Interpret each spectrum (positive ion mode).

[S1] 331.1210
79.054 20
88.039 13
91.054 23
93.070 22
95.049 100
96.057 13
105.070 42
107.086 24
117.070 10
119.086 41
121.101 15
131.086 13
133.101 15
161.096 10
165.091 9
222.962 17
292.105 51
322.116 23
Small ions: 131.086 C10H11+, 119.086 C9H11+, 117.070 C9H9+, 107.086 C8H11+, 105.070 C8H9+, 95.049 C6H7O+, 93.070 C7H9+, 91.054 C7H7+, 88.039 C3H6NO2+, 79.054 C6H7+. Possible markers: 91.054 (benzyl or tropylium). Eluted at 236 s.

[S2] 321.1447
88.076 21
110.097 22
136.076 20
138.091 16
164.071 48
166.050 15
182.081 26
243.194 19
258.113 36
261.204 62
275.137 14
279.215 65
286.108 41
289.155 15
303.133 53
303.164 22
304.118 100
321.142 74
Likely formula C16H20N2O5 ([M+H]+, ion C16H21N2O5+). Eluted at 258 s.
Peaks: 321.142: C16H21N2O5+ (precursor); 304.118: C16H18NO5+; 286.108: C16H16NO4+; 258.113: C15H16NO3+; 182.081: C9H12NO3+; 166.050: C8H8NO3+; 164.071: C9H10NO2+; 138.091: C8H12NO+; 136.076: C8H10NO+; 110.097: C7H12N+; 88.076: C4H10NO+

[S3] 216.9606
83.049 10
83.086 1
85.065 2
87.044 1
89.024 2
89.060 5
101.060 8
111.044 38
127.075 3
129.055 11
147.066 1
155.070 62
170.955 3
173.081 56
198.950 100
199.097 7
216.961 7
Likely formula C6H5BrN2O2 ([M+H]+, ion C6H6BrN2O2+). Some main peaks are unassigned, so the spectrum may be mixed. Eluted at 268 s.

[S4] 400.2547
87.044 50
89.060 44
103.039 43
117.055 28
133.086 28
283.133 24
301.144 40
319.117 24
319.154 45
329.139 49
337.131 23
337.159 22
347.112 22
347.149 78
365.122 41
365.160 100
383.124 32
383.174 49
The ion is C17H38NO9+. A better scan would help confirm this. Some main peaks are unassigned, so the spectrum may be mixed. Eluted at 268 s.

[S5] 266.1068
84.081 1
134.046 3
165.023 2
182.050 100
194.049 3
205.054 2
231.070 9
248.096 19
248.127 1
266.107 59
[M+H]+ of C11H15N5OS, probably CSc1nc(NCC=C(C)CO)c2[nH]cnc2n1. Class: Imidazopyrimidines. Eluted at 270 s.
Peaks: 266.107: C11H16N5OS+ (precursor); 248.096: C11H14N5S+; 231.070: C11H11N4S+; 182.050: C6H8N5S+
Candidates for C11H15N5OS [M+H]+, with the chance of each: CSc1nc(NCC=C(C)CO)c2[nH]cnc2n1 0.80; none of these 0.20

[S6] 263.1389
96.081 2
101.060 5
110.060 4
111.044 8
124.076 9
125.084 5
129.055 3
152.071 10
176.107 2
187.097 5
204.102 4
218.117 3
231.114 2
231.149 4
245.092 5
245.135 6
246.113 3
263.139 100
Best ion formula, uncertain: C14H19N2O3+. A better scan would help confirm this. Eluted at 270 s.
Peaks: 263.139: C14H19N2O3+ (precursor); 246.113: C14H16NO3+; 231.114: C13H15N2O2+; 218.117: C13H16NO2+; 204.102: C12H14NO2+; 176.107: C11H14NO+; 152.071: C8H10NO2+; 129.055: C6H9O3+; 124.076: C7H10NO+; 111.044: C6H7O2+; 110.060: C6H8NO+; 101.060: C5H9O2+; 96.081: C6H10N+

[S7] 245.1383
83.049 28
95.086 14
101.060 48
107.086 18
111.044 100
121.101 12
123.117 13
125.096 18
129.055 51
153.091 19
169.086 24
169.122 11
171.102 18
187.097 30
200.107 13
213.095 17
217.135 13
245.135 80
Ranked ion formulas (unconfirmed): C12H21O5+ (score 0.76, explains 84%). If right, neutral C12H20O5, [M+H]+. Under C12H21O5+: fragment formulas: 187.097 C9H15O4+, 171.102 C9H15O3+, 169.122 C10H17O2+, 169.086 C9H13O3+, 153.091 C9H13O2+, 129.055 C6H9O3+, 125.096 C8H13O+, 123.117 C9H15+, 111.044 C6H7O2+, 107.086 C8H11+, 101.060 C5H9O2+, 95.086 C7H11+, 83.049 C5H7O+. Eluted at 274 s.

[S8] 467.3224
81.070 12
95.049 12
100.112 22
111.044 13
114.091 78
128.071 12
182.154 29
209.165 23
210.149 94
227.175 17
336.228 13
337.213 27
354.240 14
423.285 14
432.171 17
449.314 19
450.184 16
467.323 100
Likely formula C24H42N4O5 ([M+H]+, ion C24H43N4O5+). Eluted at 274 s.
Peaks: 467.323: C24H43N4O5+ (precursor); 449.314: C24H41N4O4+; 423.285: C23H39N2O5+; 354.240: C20H34O5+•; 337.213: C18H29N2O4+; 336.228: C18H30N3O3+; 227.175: C12H23N2O2+; 210.149: C12H20NO2+; 209.165: C12H21N2O+; 182.154: C11H20NO+; 128.071: C6H10NO2+; 114.091: C6H12NO+; 111.044: C6H7O2+; 100.112: C6H14N+; 95.049: C6H7O+; 81.070: C6H9+

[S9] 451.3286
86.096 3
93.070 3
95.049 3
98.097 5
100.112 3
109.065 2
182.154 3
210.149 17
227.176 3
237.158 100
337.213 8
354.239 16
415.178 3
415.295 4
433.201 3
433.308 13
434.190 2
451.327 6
The ion is C24H43N4O4+. A better scan would help confirm this. Eluted at 277 s.

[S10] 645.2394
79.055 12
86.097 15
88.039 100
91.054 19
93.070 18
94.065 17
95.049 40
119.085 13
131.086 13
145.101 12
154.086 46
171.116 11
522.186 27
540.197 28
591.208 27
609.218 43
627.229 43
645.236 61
Precursor loses H2O to 627.229, 2 H2O to 609.218, 3 H2O to 591.208. Small ions: 171.116 C13H15+, 154.086 C8H12NO2+, 131.086 C10H11+, 119.085 C9H11+, 95.049 C6H7O+, 94.065 C6H8N+, 93.070 C7H9+, 91.054 C7H7+, 88.039 C3H6NO2+, 86.097 C5H12N+, 79.055 C6H7+. Possible markers: 91.054 (benzyl or tropylium), 86.097 (leucine or isoleucine immonium). Ranked ion formulas (unconfirmed): C42H33N2O5+ (score 0.11, explains 100%). Eluted at 282 s.

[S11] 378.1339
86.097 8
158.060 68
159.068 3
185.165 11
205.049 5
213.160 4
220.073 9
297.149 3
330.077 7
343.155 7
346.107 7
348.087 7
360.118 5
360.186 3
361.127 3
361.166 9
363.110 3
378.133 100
Likely formula C22H19NO5 ([M+H]+, ion C22H20NO5+). Eluted at 283 s.
Peaks: 378.133: C22H20NO5+ (precursor); 348.087: C20H14NO5+; 346.107: C21H16NO4+; 330.077: C20H12NO4+; 220.073: C12H12O4+•; 205.049: C11H9O4+; 158.060: C10H8NO+

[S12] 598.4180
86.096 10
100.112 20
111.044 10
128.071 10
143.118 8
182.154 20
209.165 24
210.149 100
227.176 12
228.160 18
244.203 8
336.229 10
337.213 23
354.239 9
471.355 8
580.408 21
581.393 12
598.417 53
Likely formula C30H55N5O7 ([M+H]+, ion C30H56N5O7+). Eluted at 284 s.
Peaks: 598.417: C30H56N5O7+ (precursor); 580.408: C30H54N5O6+; 471.355: C24H47N4O5+; 354.239: C18H32N3O4+; 337.213: C18H29N2O4+; 336.229: C18H30N3O3+; 244.203: C12H26N3O2+; 228.160: C12H22NO3+; 227.176: C12H23N2O2+; 210.149: C12H20NO2+; 209.165: C12H21N2O+; 182.154: C11H20NO+; 143.118: C7H15N2O+; 128.071: C6H10NO2+; 111.044: C6H7O2+; 100.112: C6H14N+; 86.096: C5H12N+

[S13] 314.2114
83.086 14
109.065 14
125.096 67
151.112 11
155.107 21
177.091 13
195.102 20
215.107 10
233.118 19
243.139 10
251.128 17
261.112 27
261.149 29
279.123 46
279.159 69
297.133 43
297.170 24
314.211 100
Small ions: 155.107 C9H15O2+, 151.112 C10H15O+, 125.096 C8H13O+, 109.065 C7H9O+, 83.086 C6H11+. Eluted at 301 s.

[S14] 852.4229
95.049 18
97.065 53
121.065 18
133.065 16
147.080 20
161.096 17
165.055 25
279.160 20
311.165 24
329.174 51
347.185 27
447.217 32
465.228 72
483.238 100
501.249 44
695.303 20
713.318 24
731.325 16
Small ions: 121.065 C8H9O+, 97.065 C6H9O+, 95.049 C6H7O+. Eluted at 301 s.

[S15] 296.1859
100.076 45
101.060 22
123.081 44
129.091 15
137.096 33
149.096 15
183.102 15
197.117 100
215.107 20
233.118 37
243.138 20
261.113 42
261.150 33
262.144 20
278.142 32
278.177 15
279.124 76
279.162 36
Precursor loses H2O + NH3 to 261.150. Small ions: 149.096 C10H13O+, 137.096 C9H13O+, 129.091 C7H13O2+, 123.081 C8H11O+, 101.060 C5H9O2+, 100.076 C5H10NO+. Eluted at 313 s.

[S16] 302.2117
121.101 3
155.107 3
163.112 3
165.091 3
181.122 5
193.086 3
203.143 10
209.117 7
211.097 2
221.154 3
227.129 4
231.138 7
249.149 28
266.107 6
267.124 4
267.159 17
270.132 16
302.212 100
Small ions: 165.091 C10H13O2+, 163.112 C11H15O+, 155.107 C9H15O2+. Eluted at 320 s.

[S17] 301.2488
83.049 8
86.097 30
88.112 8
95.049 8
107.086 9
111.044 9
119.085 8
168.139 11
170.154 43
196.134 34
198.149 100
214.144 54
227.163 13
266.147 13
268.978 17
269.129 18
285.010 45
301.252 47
Likely formula C16H32N2O3 ([M+H]+, ion C16H33N2O3+). Class: Fatty Acyls. Eluted at 329 s.
Peaks: 301.252: C16H33N2O3+ (precursor); 227.163: C13H23O3+; 214.144: C11H20NO3+; 198.149: C11H20NO2+; 170.154: C10H20NO+; 168.139: C10H18NO+; 119.085: C9H11+; 111.044: C6H7O2+; 107.086: C8H11+; 95.049: C6H7O+; 88.112: C5H14N+; 86.097: C5H12N+; 83.049: C5H7O+
Candidates for C16H32N2O3 [M+H]+, with the chance of each: CCCCCNC(=O)CCCCC(=O)NCCCCCO (in silico) 0.18; none of these 0.82

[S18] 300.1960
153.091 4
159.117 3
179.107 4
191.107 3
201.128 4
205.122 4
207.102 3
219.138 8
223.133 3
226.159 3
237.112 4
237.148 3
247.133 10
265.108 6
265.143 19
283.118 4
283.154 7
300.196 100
Best ion formula, uncertain: C19H26NO2+. Eluted at 331 s.
Peaks: 300.196: C19H26NO2+ (precursor); 226.159: C16H20N+; 219.138: C14H19O2+; 205.122: C13H17O2+; 201.128: C14H17O+; 191.107: C12H15O2+; 179.107: C11H15O2+; 159.117: C12H15+; 153.091: C9H13O2+

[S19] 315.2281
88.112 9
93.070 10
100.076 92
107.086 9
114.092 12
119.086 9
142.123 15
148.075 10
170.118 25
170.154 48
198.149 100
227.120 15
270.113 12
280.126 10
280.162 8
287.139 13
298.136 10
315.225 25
Best ion formula, uncertain: C16H31N2O4+. Eluted at 332 s.
Peaks: 315.225: C16H31N2O4+ (precursor); 198.149: C11H20NO2+; 170.154: C10H20NO+; 170.118: C9H16NO2+; 148.075: C9H10NO+; 142.123: C8H16NO+; 119.086: C9H11+; 114.092: C6H12NO+; 107.086: C8H11+; 100.076: C5H10NO+; 93.070: C7H9+; 88.112: C5H14N+

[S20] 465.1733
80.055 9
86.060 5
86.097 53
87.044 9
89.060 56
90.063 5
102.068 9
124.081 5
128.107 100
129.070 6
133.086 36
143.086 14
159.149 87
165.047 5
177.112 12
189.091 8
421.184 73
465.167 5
Best ion formula, uncertain: C21H33Cl2N2O5+. What was isolated is the M+2 isotope of that ion. Eluted at 353 s.

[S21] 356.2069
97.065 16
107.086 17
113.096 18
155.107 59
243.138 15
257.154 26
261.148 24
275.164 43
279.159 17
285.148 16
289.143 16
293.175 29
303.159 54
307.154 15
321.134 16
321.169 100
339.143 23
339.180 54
Likely formula C18H26O6 ([M+NH4]+, ion C18H30NO6+). Eluted at 398 s.
Peaks: 339.180: C18H27O6+; 307.154: C17H23O5+; 303.159: C18H23O4+; 293.175: C17H25O4+; 289.143: C17H21O4+; 285.148: C18H21O3+; 279.159: C16H23O4+; 275.164: C17H23O3+; 261.148: C16H21O3+; 257.154: C17H21O2+; 243.138: C16H19O2+; 155.107: C9H15O2+; 113.096: C7H13O+; 107.086: C8H11+; 97.065: C6H9O+

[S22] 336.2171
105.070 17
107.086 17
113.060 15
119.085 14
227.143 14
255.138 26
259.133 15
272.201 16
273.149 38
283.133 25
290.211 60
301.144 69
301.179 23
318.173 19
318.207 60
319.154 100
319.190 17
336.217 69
The ion is C19H30NO4+. Eluted at 401 s.
Peaks: 336.217: C19H30NO4+ (precursor); 319.190: C19H27O4+; 318.207: C19H28NO3+; 301.179: C19H25O3+; 290.211: C18H28NO2+; 273.149: C17H21O3+; 272.201: C18H26NO+; 259.133: C16H19O3+; 255.138: C17H19O2+; 227.143: C16H19O+; 119.085: C9H11+; 113.060: C6H9O2+; 107.086: C8H11+; 105.070: C8H9+

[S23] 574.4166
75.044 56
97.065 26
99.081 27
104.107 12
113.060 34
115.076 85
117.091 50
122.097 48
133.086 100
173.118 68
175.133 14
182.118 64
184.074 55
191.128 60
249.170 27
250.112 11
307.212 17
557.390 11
Precursor loses NH3 to 557.390. Small ions: 173.118 C9H17O3+, 122.097 C8H12N+, 117.091 C6H13O2+, 115.076 C6H11O2+, 113.060 C6H9O2+, 104.107 C5H14NO+, 99.081 C6H11O+, 97.065 C6H9O+, 75.044 C3H7O2+. Eluted at 417 s.

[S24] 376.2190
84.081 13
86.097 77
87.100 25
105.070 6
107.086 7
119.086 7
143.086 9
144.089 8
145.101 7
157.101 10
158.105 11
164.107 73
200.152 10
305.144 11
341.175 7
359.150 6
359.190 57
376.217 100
Small ions: 164.107 C10H14NO+, 157.101 C12H13+, 143.086 C11H11+, 119.086 C9H11+, 107.086 C8H11+, 105.070 C8H9+, 86.097 C5H12N+, 84.081 C5H10N+. Possible markers: 86.097 (leucine or isoleucine immonium), 84.081 (lysine or pipecolate immonium). Eluted at 426 s.

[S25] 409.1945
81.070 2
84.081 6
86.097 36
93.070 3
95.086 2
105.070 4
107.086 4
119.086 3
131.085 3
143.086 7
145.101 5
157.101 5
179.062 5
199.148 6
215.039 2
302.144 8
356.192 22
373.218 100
Precursor loses HCl to 373.218. Small ions: 143.086 C11H11+, 86.097 C5H12N+, 84.081 C5H10N+. Possible markers: 86.097 (leucine or isoleucine immonium). Eluted at 429 s.

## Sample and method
Source given for the study: Ocean Environmental Samples
Mass spectrometer: Q Exactive
Method: Q Exactive
Study: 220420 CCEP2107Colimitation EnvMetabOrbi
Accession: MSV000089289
